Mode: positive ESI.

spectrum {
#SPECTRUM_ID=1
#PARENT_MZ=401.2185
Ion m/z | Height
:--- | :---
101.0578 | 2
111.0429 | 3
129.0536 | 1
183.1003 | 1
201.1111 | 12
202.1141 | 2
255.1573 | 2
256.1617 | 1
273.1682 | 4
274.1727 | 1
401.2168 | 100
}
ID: Ion formula probably C20H33O8+. Eluted at 5.2 min.
Fragment ions: 101.0578 C5H9O2+ | 111.0429 C6H7O2+ | 129.0536 C6H9O3+ | 183.1003 C10H15O3+ | 201.1111 C10H17O4+ | 255.1573 C14H23O4+ | 273.1682 C14H25O5+ | 401.2168 C20H33O8+ precursor

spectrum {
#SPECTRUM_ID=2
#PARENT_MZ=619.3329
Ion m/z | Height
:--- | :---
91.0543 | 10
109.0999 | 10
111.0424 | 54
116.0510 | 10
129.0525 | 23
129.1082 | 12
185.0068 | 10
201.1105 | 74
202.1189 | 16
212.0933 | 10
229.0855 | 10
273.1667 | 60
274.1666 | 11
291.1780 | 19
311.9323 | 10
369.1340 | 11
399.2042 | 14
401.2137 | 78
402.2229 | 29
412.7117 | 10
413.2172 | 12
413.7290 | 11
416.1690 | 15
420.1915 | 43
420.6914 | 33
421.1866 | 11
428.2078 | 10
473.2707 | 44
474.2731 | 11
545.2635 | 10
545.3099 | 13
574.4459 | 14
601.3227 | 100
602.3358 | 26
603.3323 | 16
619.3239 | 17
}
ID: Ion formula probably C30H51O13+. A better scan would help confirm this. Eluted at 5.2 min.
Fragment ions: 91.0543 C7H7+ | 109.0999 C8H13+ | 111.0424 C6H7O2+ | 129.0525 C6H9O3+ | 185.0068 C7H5O6+ | 201.1105 C10H17O4+ | 229.0855 C14H13O3+ | 273.1667 C14H25O5+ | 291.1780 C14H27O6+ | 369.1340 C14H25O11+ | 401.2137 C20H33O8+ | 413.2172 C21H33O8+ | 421.1866 C15H33O13+ | 473.2707 C24H41O9+ | 601.3227 C30H49O12+ (H2O lost) | 619.3239 C30H51O13+ precursor

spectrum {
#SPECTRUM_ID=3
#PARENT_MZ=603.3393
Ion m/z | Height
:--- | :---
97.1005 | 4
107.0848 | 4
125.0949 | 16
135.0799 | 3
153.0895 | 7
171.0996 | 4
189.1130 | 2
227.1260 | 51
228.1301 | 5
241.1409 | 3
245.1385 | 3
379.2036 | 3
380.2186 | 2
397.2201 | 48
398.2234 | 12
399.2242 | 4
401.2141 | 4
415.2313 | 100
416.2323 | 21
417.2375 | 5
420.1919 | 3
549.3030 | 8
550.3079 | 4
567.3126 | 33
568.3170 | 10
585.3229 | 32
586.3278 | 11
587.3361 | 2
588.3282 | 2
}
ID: Ion formula probably C30H51O12+. Eluted at 5.2 min.
Fragment ions: 125.0949 C8H13O+ | 153.0895 C9H13O2+ | 171.0996 C9H15O3+ | 227.1260 C12H19O4+ | 397.2201 C21H33O7+ | 415.2313 C21H35O8+ | 549.3030 C30H45O9+ (3 H2O lost) | 567.3126 C30H47O10+ (2 H2O lost) | 585.3229 C30H49O11+ (H2O lost)

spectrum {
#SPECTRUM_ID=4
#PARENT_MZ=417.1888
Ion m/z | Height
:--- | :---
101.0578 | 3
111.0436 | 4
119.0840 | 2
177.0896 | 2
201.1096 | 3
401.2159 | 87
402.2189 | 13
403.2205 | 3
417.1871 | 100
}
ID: Ion formula probably C23H29O7+. A better scan would help confirm this. Eluted at 5.2 min.

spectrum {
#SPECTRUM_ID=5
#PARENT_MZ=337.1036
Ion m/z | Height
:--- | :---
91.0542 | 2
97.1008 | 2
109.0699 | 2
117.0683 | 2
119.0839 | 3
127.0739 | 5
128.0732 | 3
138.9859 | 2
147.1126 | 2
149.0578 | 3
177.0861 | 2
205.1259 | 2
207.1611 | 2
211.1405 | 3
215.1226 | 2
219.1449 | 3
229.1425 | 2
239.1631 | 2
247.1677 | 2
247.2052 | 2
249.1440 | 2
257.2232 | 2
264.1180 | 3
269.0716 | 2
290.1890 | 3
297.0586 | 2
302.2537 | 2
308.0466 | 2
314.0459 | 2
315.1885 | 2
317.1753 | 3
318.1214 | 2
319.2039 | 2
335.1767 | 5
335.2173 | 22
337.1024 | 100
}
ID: Ion formula probably C18H18NaO5+. This ion alone may not settle the call. Eluted at 5.3 min.

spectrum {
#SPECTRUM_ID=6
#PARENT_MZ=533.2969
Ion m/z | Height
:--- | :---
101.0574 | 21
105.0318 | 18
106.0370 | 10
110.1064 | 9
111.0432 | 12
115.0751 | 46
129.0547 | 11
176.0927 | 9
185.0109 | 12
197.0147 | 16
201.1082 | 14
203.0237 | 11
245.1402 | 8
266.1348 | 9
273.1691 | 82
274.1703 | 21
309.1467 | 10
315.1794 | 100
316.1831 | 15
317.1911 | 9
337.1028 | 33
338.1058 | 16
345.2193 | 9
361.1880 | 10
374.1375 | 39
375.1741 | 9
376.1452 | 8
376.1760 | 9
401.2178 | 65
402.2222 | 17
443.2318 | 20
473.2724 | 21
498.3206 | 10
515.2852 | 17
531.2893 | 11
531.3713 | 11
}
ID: Ion formula probably C26H45O11+. This ion alone may not settle the call. Eluted at 5.4 min.
Fragment ions: 101.0574 C5H9O2+ | 105.0318 C7H5O+ | 111.0432 C6H7O2+ | 115.0751 C6H11O2+ | 129.0547 C6H9O3+ | 273.1691 C14H25O5+ | 315.1794 C16H27O6+ | 317.1911 C16H29O6+ | 361.1880 C17H29O8+ | 401.2178 C20H33O8+ | 473.2724 C24H41O9+ (C2H4O2 lost) | 515.2852 C26H43O10+ (H2O lost)

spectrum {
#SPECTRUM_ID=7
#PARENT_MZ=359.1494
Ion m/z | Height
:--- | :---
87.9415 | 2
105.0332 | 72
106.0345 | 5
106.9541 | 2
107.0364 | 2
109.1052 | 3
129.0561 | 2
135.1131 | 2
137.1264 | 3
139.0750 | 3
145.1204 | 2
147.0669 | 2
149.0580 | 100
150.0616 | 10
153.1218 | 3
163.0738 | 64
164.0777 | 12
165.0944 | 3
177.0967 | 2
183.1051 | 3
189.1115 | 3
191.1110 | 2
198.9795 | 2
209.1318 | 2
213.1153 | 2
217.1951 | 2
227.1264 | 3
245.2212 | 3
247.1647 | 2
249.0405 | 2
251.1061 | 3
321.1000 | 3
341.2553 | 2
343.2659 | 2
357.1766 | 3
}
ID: [M+H]+ of C20H22O6; probably Triethylene glycol dibenzoate, O=C(OCCOCCOCCOC(=O)c1ccccc1)c1ccccc1 or a near isomer. Eluted at 5.4 min.
Ranked candidates for C20H22O6 [M+H]+: Triethylene glycol dibenzoate, O=C(OCCOCCOCCOC(=O)c1ccccc1)c1ccccc1: 21% | none of these: 79%
Fragment ions: 105.0332 C7H5O+ | 149.0580 C9H9O2+ | 163.0738 C10H11O2+

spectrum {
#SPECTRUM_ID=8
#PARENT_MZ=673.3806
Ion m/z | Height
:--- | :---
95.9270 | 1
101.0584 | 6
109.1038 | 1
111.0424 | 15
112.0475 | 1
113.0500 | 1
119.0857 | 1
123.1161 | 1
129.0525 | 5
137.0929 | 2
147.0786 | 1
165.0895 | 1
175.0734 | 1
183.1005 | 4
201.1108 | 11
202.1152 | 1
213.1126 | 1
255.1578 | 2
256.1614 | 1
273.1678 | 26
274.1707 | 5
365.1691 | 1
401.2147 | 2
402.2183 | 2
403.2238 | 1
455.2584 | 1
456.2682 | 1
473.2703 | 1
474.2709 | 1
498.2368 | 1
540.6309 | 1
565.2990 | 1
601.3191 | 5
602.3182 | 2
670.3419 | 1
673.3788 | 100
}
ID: C34H57O13+; most likely C34H56O13 as [M+H]+. No structure assigned. Eluted at 5.5 min.
Fragment ions: 101.0584 C5H9O2+ | 111.0424 C6H7O2+ | 129.0525 C6H9O3+ | 147.0786 C10H11O+ | 183.1005 C10H15O3+ | 201.1108 C10H17O4+ | 255.1578 C14H23O4+ | 273.1678 C14H25O5+ | 365.1691 C23H25O4+ | 401.2147 C20H33O8+ | 601.3191 C30H49O12+ (C4H8O lost) | 673.3788 C34H57O13+ precursor

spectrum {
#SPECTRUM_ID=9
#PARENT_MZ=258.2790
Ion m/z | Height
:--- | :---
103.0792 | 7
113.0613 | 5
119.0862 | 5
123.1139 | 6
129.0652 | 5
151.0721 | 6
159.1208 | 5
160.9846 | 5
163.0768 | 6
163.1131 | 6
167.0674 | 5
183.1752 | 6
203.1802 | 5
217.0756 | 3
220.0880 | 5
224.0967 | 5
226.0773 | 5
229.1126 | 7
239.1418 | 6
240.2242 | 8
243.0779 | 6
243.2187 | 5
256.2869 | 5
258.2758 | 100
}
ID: Ion formula probably C16H36NO+. A better scan would help confirm this. Eluted at 5.5 min.

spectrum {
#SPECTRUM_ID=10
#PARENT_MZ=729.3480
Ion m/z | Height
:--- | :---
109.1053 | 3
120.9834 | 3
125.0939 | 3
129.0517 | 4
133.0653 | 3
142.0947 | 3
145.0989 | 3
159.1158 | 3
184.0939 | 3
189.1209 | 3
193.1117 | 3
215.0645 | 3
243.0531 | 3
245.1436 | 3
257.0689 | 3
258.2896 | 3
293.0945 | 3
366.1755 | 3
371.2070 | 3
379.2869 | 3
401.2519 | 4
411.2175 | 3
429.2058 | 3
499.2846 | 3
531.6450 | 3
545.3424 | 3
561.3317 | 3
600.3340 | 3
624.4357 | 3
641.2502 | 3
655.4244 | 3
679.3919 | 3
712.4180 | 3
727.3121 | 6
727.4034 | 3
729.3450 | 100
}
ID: Ion formula probably C34H58KO14+. This ion alone may not settle the call. Eluted at 5.5 min.
Fragment ions: 125.0939 C8H13O+ | 133.0653 C9H9O+ | 145.0989 C11H13+ | 159.1158 C12H15+ | 215.0645 C8H16KO4+ | 243.0531 C16H12K+ | 257.0689 C17H14K+ | 371.2070 C19H31O7+ | 401.2519 C21H37O7+ | 411.2175 C18H35O10+ | 561.3317 C27H54KO9+ | 641.2502 C29H46KO13+ (C5H12O lost) | 729.3450 C34H58KO14+ precursor

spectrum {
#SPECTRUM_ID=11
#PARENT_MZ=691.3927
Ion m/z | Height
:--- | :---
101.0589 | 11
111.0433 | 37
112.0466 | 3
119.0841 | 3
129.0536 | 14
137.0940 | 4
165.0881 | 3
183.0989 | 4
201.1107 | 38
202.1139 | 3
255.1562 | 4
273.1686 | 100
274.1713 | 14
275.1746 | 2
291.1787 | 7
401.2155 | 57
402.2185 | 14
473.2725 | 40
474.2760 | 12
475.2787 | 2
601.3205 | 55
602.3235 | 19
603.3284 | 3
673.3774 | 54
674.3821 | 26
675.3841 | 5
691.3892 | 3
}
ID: C34H59O14+; most likely C34H58O14 as [M+H]+. No structure assigned. Eluted at 5.5 min.
Fragment ions: 101.0589 C5H9O2+ | 111.0433 C6H7O2+ | 129.0536 C6H9O3+ | 183.0989 C10H15O3+ | 201.1107 C10H17O4+ | 273.1686 C14H25O5+ | 291.1787 C14H27O6+ | 401.2155 C20H33O8+ | 473.2725 C24H41O9+ | 601.3205 C30H49O12+ (C4H10O2 lost) | 673.3774 C34H57O13+ (H2O lost) | 691.3892 C34H59O14+ precursor

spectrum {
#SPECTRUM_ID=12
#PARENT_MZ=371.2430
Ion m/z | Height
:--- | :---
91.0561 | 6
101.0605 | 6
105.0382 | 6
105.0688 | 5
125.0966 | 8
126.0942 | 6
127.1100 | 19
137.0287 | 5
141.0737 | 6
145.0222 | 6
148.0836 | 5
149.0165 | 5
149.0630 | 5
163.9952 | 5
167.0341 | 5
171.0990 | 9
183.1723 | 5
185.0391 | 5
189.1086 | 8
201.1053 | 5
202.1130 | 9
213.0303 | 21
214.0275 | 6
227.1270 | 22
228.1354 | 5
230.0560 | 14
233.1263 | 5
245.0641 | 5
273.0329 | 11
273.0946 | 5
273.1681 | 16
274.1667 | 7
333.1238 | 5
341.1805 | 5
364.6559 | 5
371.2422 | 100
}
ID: Ion formula probably C20H35O6+. A better scan would help confirm this. Eluted at 5.5 min.

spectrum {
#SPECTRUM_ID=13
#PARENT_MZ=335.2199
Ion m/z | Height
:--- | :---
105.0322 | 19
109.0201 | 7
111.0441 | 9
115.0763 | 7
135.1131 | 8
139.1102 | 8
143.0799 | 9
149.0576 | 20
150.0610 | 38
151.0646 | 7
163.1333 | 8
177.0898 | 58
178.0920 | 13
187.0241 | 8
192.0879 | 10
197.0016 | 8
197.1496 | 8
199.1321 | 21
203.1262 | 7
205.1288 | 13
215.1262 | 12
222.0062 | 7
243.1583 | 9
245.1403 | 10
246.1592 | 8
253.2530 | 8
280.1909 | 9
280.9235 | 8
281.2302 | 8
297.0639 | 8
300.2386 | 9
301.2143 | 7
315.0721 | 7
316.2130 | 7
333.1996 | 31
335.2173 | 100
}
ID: Ion formula probably C18H32NaO4+. This ion alone may not settle the call. Eluted at 5.5 min.

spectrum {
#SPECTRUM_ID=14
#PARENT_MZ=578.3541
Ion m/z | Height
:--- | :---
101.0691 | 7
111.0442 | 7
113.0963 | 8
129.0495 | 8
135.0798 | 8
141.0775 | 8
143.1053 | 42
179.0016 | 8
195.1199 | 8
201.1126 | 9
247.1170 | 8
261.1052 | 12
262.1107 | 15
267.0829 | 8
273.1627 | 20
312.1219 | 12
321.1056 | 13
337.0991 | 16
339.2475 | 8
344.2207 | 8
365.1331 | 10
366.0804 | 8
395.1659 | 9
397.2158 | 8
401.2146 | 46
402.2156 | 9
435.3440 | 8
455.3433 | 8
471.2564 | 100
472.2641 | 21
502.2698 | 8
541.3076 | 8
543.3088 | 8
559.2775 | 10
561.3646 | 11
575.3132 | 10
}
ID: C28H52NO11+; most likely C28H48O11 as [M+NH4]+. No structure assigned. A better scan would help confirm this. Eluted at 5.6 min.
Fragment ions: 111.0442 C6H7O2+ | 113.0963 C7H13O+ | 135.0798 C9H11O+ | 143.1053 C8H15O2+ | 195.1199 C8H19O5+ | 201.1126 C10H17O4+ | 247.1170 C11H19O6+ | 267.0829 C13H15O6+ | 273.1627 C21H21+ | 312.1219 C18H18NO4+ | 339.2475 C20H35O4+ | 401.2146 C20H33O8+ | 435.3440 C27H47O4+ | 543.3088 C28H47O10+ (H2O + NH3 lost)

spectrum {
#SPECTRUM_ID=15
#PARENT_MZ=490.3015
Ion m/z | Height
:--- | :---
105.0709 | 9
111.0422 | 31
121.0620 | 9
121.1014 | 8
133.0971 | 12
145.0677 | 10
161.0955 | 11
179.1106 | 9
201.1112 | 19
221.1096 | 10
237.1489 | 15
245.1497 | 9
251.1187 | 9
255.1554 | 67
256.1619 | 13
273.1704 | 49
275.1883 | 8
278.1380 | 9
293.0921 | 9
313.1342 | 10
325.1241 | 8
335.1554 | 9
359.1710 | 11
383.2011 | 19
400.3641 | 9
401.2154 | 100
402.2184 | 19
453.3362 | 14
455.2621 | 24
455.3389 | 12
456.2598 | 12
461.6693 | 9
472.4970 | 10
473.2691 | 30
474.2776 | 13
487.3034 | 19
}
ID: Ion formula probably C24H44NO9+. Eluted at 5.6 min.
Fragment ions: 105.0709 C8H9+ | 111.0422 C6H7O2+ | 121.1014 C9H13+ | 161.0955 C11H13O+ | 201.1112 C10H17O4+ | 237.1489 C14H21O3+ | 245.1497 C16H21O2+ | 255.1554 C14H23O4+ | 273.1704 C14H25O5+ | 359.1710 C17H27O8+ | 401.2154 C20H33O8+ (C4H11NO lost) | 455.2621 C24H39O8+ (H2O + NH3 lost) | 456.2598 C23H38NO8+ (CH6O lost) | 473.2691 C24H41O9+ (NH3 lost)

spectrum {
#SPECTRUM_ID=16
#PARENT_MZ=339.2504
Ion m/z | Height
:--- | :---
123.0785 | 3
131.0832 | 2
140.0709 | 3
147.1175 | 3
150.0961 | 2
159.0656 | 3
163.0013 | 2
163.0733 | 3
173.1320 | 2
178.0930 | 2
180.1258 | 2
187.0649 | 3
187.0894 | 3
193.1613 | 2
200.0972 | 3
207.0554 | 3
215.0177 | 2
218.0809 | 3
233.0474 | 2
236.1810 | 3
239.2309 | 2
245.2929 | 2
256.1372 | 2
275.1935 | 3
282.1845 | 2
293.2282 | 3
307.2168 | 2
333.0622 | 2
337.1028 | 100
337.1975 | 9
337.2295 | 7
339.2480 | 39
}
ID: Ion formula probably C18H36NaO4+. A better scan would help confirm this. Much of the strong signal is not assigned to this ion. Eluted at 5.6 min.

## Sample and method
Species: Homo sapiens
MS platform: maXis
Preparation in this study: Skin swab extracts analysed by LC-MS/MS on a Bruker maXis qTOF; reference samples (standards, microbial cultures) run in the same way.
Material: skin swab
Dataset: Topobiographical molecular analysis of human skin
